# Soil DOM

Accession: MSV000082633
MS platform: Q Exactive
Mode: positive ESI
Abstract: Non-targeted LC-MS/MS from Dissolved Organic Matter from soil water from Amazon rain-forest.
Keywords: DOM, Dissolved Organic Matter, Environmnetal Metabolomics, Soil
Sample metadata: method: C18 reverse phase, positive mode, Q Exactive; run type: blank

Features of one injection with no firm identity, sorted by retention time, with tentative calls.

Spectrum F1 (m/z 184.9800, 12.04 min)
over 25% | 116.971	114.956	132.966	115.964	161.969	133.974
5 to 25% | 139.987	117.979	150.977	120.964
Reads as inorganic or metal-containing ion.

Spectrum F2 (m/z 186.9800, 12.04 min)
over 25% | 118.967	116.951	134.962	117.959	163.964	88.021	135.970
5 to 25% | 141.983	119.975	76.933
Reads as inorganic or metal-containing ion.

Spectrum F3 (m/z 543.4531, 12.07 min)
over 25% | 156.138 [C9H18NO+]	525.442 [C31H61N2O2S+ loss of H2O]
5 to 25% | 190.125 [C9H20NOS+]	100.075 [C5H10NO+]	336.325 [C22H42NO+]	319.298 [C22H39O+]	130.159 [C8H20N+]
up to 5% | 95.085	81.070	135.116
Best ion formula, uncertain: C31H63N2O3S+.

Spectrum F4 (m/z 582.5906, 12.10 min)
over 25% | 282.278 [C18H36NO+]	281.294 [C18H37N2+]
5 to 25% | 537.533 [C34H69N2O2+ loss of C2H7N]	299.304 [C18H39N2O+]
Tentatively N-[2-(hexadecanoylamino)ethyl]octadecanamide, CCCCCCCCCCCCCCCCCC(=O)NCCNC(=O)CCCCCCCCCCCCCCC or a related isomer (C36H72N2O2, [M+NH4]+).
Ranked candidates for C36H72N2O2 [M+NH4]+: N-[2-(hexadecanoylamino)ethyl]octadecanamide, CCCCCCCCCCCCCCCCCC(=O)NCCNC(=O)CCCCCCCCCCCCCCC 65% | something else 35%

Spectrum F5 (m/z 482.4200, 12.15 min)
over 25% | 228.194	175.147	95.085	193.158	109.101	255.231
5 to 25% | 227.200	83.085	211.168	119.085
By mass alone: 119.085 C9H11+, 109.101 C8H13+, 95.085 C7H11+, 83.085 C6H11+.

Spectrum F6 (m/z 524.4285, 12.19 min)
over 25% | 237.111 [C13H17O4+]	209.116 [C12H17O3+]	293.174
5 to 25% | 423.307	479.371 [C29H51O5+ loss of C2H7N]
up to 5% | 153.054	191.105	181.049	91.912	111.043
Likely formula C31H54O5 ([M+NH4]+, ion C31H58NO5+).

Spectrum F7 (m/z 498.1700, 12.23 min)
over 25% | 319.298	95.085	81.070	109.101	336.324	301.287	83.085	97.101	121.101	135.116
By mass alone: 135.116 C10H15+, 121.101 C9H13+, 109.101 C8H13+, 97.101 C7H13+, 95.085 C7H11+, 83.085 C6H11+, 81.070 C6H9+.

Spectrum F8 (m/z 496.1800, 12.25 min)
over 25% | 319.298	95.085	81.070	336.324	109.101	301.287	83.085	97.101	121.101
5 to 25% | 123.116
By mass alone: 123.116 C9H15+, 121.101 C9H13+, 109.101 C8H13+, 97.101 C7H13+, 95.085 C7H11+, 83.085 C6H11+, 81.070 C6H9+.

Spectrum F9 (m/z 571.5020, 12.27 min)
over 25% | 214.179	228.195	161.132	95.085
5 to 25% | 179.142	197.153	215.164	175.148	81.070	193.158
Formula candidates: C33H67N2O5+, score 0.80. Assuming C33H67N2O5+: fragment formulas: 228.195 C13H26NO2+, 215.164 C12H23O3+, 214.179 C12H24NO2+, 197.153 C12H21O2+, 193.158 C13H21O+, 179.142 C12H19O+, 175.148 C13H19+, 161.132 C12H17+, 95.085 C7H11+, 81.070 C6H9+.

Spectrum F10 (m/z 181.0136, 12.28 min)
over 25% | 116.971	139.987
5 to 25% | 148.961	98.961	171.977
Reads as inorganic or metal-containing ion.

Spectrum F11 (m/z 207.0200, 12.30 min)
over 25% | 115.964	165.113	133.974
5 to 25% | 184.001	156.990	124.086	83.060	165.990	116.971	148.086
No confident match or formula.

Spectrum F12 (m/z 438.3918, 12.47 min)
over 25% | 95.085 [C7H11+]	279.231 [C18H31O2+ loss of C9H21NO]	109.101 [C8H13+]	81.070 [C6H9+]	296.257 [C18H34NO2+ loss of C9H18O]	363.324 [C24H43O2+ loss of C3H9NO]	123.116 [C9H15+]	410.271	228.195 [C13H26NO2+]	278.247 [C18H32NO+ loss of C9H20O2]
Best ion formula, uncertain: C27H52NO3+.

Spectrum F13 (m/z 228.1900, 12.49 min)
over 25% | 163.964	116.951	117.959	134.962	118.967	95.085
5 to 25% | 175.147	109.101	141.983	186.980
No annotation.

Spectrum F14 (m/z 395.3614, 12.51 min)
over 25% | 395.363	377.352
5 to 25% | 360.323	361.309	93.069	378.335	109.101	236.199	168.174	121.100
Ion formula C24H47N2O2+; adduct and structure open.

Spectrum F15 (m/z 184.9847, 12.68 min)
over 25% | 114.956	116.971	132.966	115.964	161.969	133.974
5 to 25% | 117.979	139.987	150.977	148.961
Reads as inorganic or metal-containing ion.

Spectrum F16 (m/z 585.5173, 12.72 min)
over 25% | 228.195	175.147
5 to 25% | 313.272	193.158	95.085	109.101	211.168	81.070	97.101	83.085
Formula candidates: C34H69N2O5+, score 0.81. Assuming C34H69N2O5+: assigned ions: 313.272 C19H37O3+, 228.195 C13H26NO2+, 211.168 C13H23O2+, 193.158 C13H21O+, 175.147 C13H19+, 109.101 C8H13+, 97.101 C7H13+, 95.085 C7H11+, 83.085 C6H11+, 81.070 C6H9+.

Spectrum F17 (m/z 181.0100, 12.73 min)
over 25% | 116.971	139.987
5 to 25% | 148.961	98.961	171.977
Reads as inorganic or metal-containing ion.

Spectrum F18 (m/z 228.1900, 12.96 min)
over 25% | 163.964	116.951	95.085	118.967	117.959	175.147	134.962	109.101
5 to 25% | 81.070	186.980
Unknown.

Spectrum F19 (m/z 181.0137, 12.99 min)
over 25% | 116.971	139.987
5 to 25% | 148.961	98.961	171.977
Reads as inorganic or metal-containing ion.

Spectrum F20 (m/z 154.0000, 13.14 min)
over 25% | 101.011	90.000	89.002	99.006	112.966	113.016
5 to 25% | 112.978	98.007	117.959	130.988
Not annotated.

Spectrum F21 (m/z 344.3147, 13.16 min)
over 25% | 88.075 [C4H10NO+]	283.262 [C18H35O2+ loss of C2H7NO]	344.315 [precursor]	106.086 [C4H12NO2+]
5 to 25% | 256.881	84.960
up to 5% | 238.871
Tentatively N,N-bis(2-hydroxyethyl)hexadecanamide, CCCCCCCCCCCCCCCC(=O)N(CCO)CCO or a related isomer (C20H41NO3, [M+H]+). Likely class: Fatty Acyls.
Ranked candidates for C20H41NO3 [M+H]+: N,N-bis(2-hydroxyethyl)hexadecanamide, CCCCCCCCCCCCCCCC(=O)N(CCO)CCO 63% | 2-(2-hydroxyethylamino)ethyl hexadecanoate, CCCCCCCCCCCCCCCC(=O)OCCNCCO (in silico) 4% | something else 33%

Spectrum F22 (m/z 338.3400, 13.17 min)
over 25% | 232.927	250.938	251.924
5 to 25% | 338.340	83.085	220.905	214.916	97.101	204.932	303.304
Ion formula C22H44NO+; adduct and structure open. A better scan would help confirm this. Some main peaks are unassigned, so the spectrum may be mixed.

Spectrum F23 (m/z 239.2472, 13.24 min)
over 25% | 239.247 [precursor]
5 to 25% | 157.169 [C9H21N2+ loss of C6H10]
up to 5% | 224.130	130.158 [C8H20N+ loss of C7H11N]	101.107 [C5H13N2+ loss of C10H18]	210.115
Likely formula C15H30N2 ([M+H]+, ion C15H31N2+). Likely class: Organonitrogen compounds.
Ranked candidates for C15H30N2 [M+H]+: CCCCN(C=NC1CCCCC1)CCCC (in silico) 18% | something else 82%

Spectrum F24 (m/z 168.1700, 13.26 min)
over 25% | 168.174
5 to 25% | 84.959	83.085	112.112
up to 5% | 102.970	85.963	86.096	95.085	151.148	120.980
Not annotated.

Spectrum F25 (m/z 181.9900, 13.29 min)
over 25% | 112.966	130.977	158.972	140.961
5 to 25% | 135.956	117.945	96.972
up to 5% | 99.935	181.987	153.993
Reads as inorganic or metal-containing ion.

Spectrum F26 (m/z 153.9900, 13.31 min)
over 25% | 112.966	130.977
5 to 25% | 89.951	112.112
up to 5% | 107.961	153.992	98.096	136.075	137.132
Reads as inorganic or metal-containing ion.

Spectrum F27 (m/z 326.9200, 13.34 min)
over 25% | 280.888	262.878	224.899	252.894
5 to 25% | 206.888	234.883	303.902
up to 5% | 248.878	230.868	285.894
Reads as inorganic or metal-containing ion.

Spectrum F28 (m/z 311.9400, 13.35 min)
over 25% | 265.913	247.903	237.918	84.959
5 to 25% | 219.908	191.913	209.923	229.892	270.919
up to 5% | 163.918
Reads as inorganic or metal-containing ion.

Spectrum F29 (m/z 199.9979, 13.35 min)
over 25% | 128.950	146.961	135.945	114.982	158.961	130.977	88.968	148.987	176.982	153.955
Reads as inorganic or metal-containing ion.

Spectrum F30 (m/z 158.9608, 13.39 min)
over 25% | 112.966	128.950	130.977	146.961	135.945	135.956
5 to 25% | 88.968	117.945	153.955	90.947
Reads as inorganic or metal-containing ion.

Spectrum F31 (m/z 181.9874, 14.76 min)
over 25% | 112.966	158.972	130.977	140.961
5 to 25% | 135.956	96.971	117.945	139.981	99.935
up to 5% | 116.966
Reads as inorganic or metal-containing ion.
